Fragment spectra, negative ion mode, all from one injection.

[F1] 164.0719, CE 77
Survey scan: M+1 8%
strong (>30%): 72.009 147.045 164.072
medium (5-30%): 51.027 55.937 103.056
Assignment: Tentatively Phenylalanine, NC(Cc1ccccc1)C(=O)O or a related isomer (C9H11NO2, [M-H]-). Estimated probability 0.52. Eluted at 4.4 min.
Candidates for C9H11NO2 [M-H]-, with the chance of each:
  Phenylalanine, NC(Cc1ccccc1)C(=O)O: 0.41
  other: 0.59
Peak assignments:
  164.072 = C9H10NO2- precursor
  147.045 = C9H7O2- (NH3 lost)
  103.056 = C8H7- (CH3NO2 lost)
  72.009 = C2H2NO2- (C7H8 lost)

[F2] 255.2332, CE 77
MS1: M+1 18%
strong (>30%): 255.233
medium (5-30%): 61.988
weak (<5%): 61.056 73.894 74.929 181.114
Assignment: The ion is C16H31O2-. Eluted at 4.5 min.

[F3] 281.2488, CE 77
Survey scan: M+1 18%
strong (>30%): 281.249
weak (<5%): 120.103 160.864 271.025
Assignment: The ion is C18H33O2-. Eluted at 4.5 min.

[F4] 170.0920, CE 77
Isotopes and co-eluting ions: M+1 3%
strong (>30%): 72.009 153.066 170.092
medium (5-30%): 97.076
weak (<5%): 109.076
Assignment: Neutral losses: NH3 to 153.066. Eluted at 4.4 min.

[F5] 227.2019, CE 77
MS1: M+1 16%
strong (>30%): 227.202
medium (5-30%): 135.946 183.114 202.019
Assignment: The ion is C14H27O2-. Eluted at 4.5 min.

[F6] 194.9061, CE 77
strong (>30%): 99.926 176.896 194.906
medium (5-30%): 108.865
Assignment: Likely inorganic or metal-containing ion. A better scan would help confirm this. Estimated probability 0.78. Eluted at 4.5 min.

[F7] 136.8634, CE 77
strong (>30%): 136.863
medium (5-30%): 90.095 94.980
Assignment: Likely inorganic or metal-containing ion. A better scan would help confirm this. Estimated probability 0.78. The spectrum may be mixed. Eluted at 4.4 min.

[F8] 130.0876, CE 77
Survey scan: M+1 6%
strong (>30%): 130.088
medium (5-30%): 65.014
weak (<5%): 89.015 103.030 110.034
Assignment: The ion is C6H12NO2-. Eluted at 4.5 min.

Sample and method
Source: Escherichia coli
Instrument: Thermo Orbitrap Exploris 240
Preparation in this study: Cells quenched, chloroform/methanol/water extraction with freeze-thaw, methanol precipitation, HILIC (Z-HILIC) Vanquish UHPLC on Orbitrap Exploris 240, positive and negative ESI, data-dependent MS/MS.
Run details: time: 0 h; dose: 4x MIC; strain: clinical isolate; material: bacterial cell pellet
Study: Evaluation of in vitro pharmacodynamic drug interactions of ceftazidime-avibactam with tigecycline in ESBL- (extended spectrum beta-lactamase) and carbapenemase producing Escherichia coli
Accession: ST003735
